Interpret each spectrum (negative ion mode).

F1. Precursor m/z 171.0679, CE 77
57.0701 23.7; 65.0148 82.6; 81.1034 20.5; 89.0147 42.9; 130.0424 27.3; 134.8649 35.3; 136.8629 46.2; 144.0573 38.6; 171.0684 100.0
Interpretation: Neutral losses: HCN to 144.0573. Ion C9H7N4-, likely [M-H]- of C9H8N4; structure open. A better scan would help confirm this. The spectrum may be mixed. RT = 1.6 min.
Structure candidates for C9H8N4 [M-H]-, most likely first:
2-amino-4,6-dimethylpyridine-3,5-dicarbonitrile, Cc1nc(N)c(C#N)c(C)c1C#N, p=0.42
3,3-bis(cyanomethyl)pentanedinitrile, N#CCC(CC#N)(CC#N)CC#N, p=0.03
something else, p=0.55

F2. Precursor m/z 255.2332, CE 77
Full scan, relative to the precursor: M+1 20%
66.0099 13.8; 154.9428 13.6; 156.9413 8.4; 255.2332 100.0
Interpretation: Best ion formula, uncertain: C16H31O2-. RT = 1.6 min

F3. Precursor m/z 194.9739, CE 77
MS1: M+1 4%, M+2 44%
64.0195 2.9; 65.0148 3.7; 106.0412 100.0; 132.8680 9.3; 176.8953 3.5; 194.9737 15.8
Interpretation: Reads as inorganic or metal-containing ion. A better scan would help confirm this. RT = 1.6 min

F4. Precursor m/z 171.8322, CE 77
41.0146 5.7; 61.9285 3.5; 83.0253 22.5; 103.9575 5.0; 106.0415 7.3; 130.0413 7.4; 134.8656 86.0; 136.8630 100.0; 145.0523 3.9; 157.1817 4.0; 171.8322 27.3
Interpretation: Reads as inorganic or metal-containing ion. A better scan would help confirm this. RT = 1.6 min

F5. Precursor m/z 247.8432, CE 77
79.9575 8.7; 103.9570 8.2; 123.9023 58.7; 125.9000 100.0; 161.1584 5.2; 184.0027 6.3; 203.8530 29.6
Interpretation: Reads as inorganic or metal-containing ion. RT = 1.7 min

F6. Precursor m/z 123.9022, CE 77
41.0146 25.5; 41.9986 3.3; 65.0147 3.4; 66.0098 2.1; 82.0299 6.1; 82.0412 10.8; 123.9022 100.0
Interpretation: No confident formula. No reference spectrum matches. RT = 1.7 min

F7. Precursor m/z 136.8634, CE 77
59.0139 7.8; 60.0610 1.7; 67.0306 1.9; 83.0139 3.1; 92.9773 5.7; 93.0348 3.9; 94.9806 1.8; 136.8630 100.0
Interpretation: No confident formula. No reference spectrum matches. RT = 1.7 min

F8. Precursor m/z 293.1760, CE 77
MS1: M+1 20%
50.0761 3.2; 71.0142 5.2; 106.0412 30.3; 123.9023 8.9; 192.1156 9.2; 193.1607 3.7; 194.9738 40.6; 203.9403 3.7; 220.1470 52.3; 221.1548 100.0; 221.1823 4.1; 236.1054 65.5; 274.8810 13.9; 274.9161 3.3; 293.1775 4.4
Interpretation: Formula candidates: C17H25O4- (score 0.79, explains 52%). The first would be C15H22O2 as [M+CH3COO]-. If C17H25O4-: assigned ions: 221.1548 C14H21O2-, 71.0142 C3H3O2-. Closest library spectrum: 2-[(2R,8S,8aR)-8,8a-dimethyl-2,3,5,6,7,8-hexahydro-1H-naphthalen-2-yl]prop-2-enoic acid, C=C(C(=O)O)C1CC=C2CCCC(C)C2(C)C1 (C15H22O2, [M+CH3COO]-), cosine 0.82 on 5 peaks; too weak to name it. RT = 1.7 min

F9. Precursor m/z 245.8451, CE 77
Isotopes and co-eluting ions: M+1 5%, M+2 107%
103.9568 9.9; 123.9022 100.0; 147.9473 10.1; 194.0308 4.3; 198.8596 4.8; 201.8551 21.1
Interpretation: Reads as inorganic or metal-containing ion. RT = 1.7 min

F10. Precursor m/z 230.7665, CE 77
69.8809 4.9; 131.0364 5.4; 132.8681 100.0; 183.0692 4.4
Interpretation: Reads as inorganic or metal-containing ion. RT = 1.7 min

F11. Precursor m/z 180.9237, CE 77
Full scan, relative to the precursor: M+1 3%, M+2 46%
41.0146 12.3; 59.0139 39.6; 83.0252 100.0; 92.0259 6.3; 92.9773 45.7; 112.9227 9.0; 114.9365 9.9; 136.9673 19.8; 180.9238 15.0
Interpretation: No confident formula. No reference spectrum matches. RT = 1.7 min

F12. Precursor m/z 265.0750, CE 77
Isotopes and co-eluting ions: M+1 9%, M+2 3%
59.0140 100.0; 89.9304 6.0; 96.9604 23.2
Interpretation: Peaks explained: 96.9604 HO4S-, 59.0140 C2H3O2-. Ion C10H17O6S-, likely [M-H]- of C10H18O6S; structure open. RT = 1.7 min

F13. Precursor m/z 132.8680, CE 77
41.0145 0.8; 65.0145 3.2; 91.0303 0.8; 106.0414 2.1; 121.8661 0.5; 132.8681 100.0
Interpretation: No confident formula. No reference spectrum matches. RT = 1.7 min

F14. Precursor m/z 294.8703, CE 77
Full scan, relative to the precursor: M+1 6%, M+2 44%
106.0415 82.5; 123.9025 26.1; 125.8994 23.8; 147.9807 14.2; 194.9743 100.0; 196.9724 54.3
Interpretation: Reads as inorganic or metal-containing ion. RT = 1.7 min

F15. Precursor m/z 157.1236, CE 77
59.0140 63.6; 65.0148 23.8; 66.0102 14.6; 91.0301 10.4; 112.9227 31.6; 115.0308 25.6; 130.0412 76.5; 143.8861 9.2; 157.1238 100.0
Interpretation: Ion C9H17O2-, likely [M-H]- of C9H18O2; structure open. The spectrum may be mixed. RT = 1.7 min

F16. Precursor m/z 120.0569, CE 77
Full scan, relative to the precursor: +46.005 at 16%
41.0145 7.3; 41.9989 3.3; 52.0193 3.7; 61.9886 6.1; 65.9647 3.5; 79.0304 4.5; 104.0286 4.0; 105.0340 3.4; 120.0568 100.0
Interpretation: Best ion formula, uncertain: C6H6N3-. A better scan would help confirm this. RT = 1.7 min

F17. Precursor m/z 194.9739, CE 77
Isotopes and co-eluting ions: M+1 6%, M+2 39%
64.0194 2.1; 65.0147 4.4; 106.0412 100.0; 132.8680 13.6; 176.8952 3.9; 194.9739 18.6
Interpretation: Reads as inorganic or metal-containing ion. A better scan would help confirm this. RT = 1.7 min

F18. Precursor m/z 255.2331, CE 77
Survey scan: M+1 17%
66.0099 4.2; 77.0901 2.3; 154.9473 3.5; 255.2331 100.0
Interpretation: Best ion formula, uncertain: C16H31O2-. RT = 1.7 min

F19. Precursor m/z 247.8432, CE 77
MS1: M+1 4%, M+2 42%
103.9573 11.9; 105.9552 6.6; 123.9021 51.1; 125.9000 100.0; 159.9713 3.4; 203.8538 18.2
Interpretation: Reads as inorganic or metal-containing ion. RT = 1.7 min

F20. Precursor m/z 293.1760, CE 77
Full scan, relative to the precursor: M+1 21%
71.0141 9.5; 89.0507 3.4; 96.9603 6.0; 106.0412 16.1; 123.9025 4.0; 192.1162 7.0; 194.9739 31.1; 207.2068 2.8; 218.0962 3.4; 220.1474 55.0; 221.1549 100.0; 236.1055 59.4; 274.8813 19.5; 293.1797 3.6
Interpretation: Formula candidates: C17H25O4- (score 0.87, explains 52%). The first would be C15H22O2 as [M+CH3COO]-. If C17H25O4-: fragments: 221.1549 C14H21O2-, 71.0141 C3H3O2-. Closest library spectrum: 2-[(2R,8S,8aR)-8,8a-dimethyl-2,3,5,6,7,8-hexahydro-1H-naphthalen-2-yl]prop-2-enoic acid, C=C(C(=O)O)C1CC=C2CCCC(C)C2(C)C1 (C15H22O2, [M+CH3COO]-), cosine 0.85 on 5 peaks; too weak to name it. RT = 1.7 min

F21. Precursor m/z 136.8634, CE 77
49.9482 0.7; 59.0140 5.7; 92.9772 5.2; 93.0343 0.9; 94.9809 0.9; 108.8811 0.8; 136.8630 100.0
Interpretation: No confident formula. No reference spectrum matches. RT = 1.7 min

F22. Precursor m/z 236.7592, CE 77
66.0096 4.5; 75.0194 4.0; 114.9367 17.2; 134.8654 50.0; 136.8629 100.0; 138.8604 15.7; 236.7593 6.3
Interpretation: Reads as inorganic or metal-containing ion. RT = 1.7 min

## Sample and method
MS platform: Thermo Orbitrap Exploris 240
Run type: blank
Sample metadata: material: Bacterial cells
Data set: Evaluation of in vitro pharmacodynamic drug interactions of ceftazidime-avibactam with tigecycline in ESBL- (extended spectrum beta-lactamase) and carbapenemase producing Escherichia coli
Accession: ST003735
